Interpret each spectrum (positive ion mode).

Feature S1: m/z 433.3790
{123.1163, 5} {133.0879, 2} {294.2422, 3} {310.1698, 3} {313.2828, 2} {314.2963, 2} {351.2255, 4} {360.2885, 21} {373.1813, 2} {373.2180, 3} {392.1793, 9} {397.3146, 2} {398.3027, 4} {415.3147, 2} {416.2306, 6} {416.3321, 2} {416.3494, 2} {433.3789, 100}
Tentative composition C27H49N2O2+. tR 134 s.

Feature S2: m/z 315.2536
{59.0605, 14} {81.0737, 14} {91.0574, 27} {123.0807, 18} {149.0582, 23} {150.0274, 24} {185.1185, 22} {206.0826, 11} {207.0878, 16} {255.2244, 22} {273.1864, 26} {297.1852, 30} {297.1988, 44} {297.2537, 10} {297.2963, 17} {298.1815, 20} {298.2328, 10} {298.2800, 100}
Small ions: 59.0605 C2H7N2+. No formula scored well. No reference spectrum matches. tR 135 s.

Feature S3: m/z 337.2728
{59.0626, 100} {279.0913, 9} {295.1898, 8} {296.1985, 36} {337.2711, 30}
Tentative composition C21H37O3+. Some main peaks are unassigned, so the spectrum may be mixed. tR 135 s.

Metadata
Species: Mus musculus
Sample metadata: method: QTOF positive mode; material: macrophages; treatment: adipocyte conditioned medium, BSA; genotype: wild type
Title: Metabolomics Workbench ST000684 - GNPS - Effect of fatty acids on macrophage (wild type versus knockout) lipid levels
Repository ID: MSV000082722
